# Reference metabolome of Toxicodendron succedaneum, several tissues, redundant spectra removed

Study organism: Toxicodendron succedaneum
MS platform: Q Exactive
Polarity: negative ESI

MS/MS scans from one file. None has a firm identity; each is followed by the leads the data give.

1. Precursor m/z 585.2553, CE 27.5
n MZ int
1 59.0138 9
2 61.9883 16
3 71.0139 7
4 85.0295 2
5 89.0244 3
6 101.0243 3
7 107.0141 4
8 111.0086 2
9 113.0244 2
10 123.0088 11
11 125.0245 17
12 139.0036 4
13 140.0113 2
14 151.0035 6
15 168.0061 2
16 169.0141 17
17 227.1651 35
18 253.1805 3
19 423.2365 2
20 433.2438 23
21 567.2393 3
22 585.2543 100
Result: Ion formula probably C28H41O13-.
Fragment ions: 59.0138: C2H3O2-; 71.0139: C3H3O2-; 85.0295: C4H5O2-; 89.0244: C3H5O3-; 101.0243: C4H5O3-; 111.0086: C5H3O3-; 113.0244: C5H5O3-; 125.0245: C6H5O3-; 169.0141: C7H5O5-; 227.1651: C13H23O3-; 253.1805: C15H25O3-; 433.2438: C21H37O9- (loss of C7H4O4); 585.2543: C28H41O13- (precursor)

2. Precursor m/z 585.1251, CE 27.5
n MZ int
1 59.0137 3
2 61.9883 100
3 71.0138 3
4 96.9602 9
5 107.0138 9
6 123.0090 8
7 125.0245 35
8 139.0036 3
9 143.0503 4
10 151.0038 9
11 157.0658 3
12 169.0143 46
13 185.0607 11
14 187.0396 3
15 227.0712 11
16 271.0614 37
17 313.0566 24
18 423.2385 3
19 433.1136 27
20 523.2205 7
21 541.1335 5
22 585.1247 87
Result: The ion is C28H25O14-.
Fragment ions: 125.0245: C6H5O3-; 169.0143: C7H5O5-; 185.0607: C12H9O2-; 227.0712: C14H11O3-; 271.0614: C15H11O5-; 313.0566: C13H13O9-; 433.1136: C21H21O10- (loss of C7H4O4); 585.1247: C28H25O14- (precursor)

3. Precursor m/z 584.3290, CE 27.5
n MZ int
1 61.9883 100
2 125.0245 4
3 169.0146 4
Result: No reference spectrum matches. Formula candidates: C26H50NO13- (94% of fragment height).

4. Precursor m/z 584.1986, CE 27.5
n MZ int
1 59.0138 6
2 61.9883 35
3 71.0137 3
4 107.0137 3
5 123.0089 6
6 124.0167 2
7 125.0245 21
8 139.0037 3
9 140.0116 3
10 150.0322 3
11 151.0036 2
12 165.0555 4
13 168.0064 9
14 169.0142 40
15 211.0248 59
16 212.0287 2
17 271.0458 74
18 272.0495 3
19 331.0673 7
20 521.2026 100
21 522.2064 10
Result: The ion is C26H34NO14-.
Fragment ions: 59.0138: C2H3O2-; 125.0245: C6H5O3-; 169.0142: C7H5O5-; 211.0248: C9H7O6-; 271.0458: C11H11O8-; 331.0673: C13H15O10-

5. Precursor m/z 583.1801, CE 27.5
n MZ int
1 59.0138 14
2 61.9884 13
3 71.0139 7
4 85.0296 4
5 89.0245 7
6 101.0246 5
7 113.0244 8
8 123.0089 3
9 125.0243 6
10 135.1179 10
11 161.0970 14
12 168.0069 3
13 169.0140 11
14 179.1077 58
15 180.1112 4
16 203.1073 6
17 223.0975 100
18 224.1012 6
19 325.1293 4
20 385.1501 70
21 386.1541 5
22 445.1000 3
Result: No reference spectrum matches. No formula scored well. By mass alone: 161.0970 C11H13O-, 135.1179 C10H15-, 125.0243 C6H5O3-, 113.0244 C5H5O3-, 101.0246 C4H5O3-, 89.0245 C3H5O3-, 71.0139 C3H3O2-, 59.0138 C2H3O2-.

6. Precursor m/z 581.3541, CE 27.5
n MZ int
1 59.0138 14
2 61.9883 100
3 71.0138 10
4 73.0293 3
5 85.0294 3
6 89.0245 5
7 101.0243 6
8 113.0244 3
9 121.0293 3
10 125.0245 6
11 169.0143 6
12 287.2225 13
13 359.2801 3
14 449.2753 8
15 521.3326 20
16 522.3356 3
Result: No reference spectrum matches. No formula scored well. Losses from the precursor: C2H4O2 to 521.3326. By mass alone: 125.0245 C6H5O3-, 101.0243 C4H5O3-, 71.0138 C3H3O2-, 59.0138 C2H3O2-.

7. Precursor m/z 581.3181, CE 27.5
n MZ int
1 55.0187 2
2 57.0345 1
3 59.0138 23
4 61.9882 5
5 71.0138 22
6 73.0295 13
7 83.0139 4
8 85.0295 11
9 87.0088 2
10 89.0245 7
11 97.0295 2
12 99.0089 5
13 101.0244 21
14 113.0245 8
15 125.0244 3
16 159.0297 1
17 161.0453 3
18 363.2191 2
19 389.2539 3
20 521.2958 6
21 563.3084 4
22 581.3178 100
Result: Ion formula probably C27H49O13-.
Fragment ions: 55.0187: C3H3O-; 57.0345: C3H5O-; 59.0138: C2H3O2-; 71.0138: C3H3O2-; 73.0295: C3H5O2-; 83.0139: C4H3O2-; 85.0295: C4H5O2-; 87.0088: C3H3O3-; 89.0245: C3H5O3-; 97.0295: C5H5O2-; 99.0089: C4H3O3-; 101.0244: C4H5O3-; 113.0245: C5H5O3-; 125.0244: C6H5O3-; 159.0297: C6H7O5-; 161.0453: C6H9O5-; 389.2539: C20H37O7- (loss of C7H12O6); 563.3084: C27H47O12- (loss of H2O); 581.3178: C27H49O13- (precursor)

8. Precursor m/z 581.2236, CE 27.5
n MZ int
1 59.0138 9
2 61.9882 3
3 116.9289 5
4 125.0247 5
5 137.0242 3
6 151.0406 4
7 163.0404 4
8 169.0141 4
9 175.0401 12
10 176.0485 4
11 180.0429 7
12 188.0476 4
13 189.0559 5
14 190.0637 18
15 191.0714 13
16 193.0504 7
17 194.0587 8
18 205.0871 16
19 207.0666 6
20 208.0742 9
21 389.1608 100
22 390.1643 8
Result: [M-H]- of C28H38O13; a weak lead is Tortoside B (Manglieside E), COc1cc(C2OCC(Cc3cc(OC)c(OC4OC(CO)C(O)C(O)C4O)c(OC)c3)C2CO)cc(OC)c1O or something close to it.
Fragment ions: 59.0138: C2H3O2-; 125.0247: C6H5O3-; 151.0406: C8H7O3-; 175.0401: C10H7O3-; 189.0559: C11H9O3-; 190.0637: C11H10O3-•; 191.0714: C11H11O3-; 193.0504: C10H9O4-; 205.0871: C12H13O3-; 207.0666: C11H11O4-; 389.1608: C21H25O7- (loss of C7H12O6)

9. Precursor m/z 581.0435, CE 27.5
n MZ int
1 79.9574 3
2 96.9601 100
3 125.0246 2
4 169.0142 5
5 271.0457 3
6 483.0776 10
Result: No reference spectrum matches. Formula candidates: C24H21O13S2- (100% of fragment height).

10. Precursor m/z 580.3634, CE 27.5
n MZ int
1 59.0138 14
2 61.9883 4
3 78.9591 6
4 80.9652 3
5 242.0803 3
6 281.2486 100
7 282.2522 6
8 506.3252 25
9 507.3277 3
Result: Tentatively the lipid LPC 18:1 (C26H52NO7P, [M+CH3COO]-).
Fragment ions: 59.0138: C2H3O2-; 78.9591: O3P-; 281.2486: C18H33O2-; 506.3252: C25H49NO7P- (loss of C3H6O2)

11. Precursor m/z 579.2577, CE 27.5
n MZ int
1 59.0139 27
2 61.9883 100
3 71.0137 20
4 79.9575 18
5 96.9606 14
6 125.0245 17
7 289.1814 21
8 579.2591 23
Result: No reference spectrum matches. No formula scored well. By mass alone: 125.0245 C6H5O3-, 71.0137 C3H3O2-, 59.0139 C2H3O2-.

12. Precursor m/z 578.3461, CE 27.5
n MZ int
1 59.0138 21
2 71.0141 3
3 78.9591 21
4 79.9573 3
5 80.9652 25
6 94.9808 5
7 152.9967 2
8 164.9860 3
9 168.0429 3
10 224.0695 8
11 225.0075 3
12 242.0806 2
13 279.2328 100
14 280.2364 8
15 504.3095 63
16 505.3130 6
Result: Probably LPC 18:2, C26H50NO7P, as [M+CH3COO]-.
Fragment ions: 59.0138: C2H3O2-; 78.9591: O3P-; 224.0695: C7H15NO5P-; 279.2328: C18H31O2-; 504.3095: C25H47NO7P- (loss of C3H6O2)

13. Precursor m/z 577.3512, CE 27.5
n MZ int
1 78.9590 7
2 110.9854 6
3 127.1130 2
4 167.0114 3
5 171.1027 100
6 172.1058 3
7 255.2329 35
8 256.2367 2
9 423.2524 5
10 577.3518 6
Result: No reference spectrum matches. Formula candidates: C29H54O9P- (89% of fragment height). If right, neutral C29H55O9P, [M-H]-. Under C29H54O9P-: fragment formulas: 423.2524 C20H40O7P-, 255.2329 C16H31O2-, 171.1027 C9H15O3-, 110.9854 CH4O4P-, 78.9590 O3P-.

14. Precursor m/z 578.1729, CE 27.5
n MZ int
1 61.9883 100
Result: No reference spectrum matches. Formula candidates: C23H32NO16- (100% of fragment height).

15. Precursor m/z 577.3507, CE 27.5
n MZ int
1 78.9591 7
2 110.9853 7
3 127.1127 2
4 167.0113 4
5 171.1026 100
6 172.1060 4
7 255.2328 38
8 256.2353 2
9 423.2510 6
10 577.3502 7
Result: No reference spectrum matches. Formula candidates: C29H54O9P- (89% of fragment height). If right, neutral C29H55O9P, [M-H]-. Under C29H54O9P-: assigned ions: 423.2510 C20H40O7P-, 255.2328 C16H31O2-, 171.1026 C9H15O3-, 110.9853 CH4O4P-, 78.9591 O3P-.
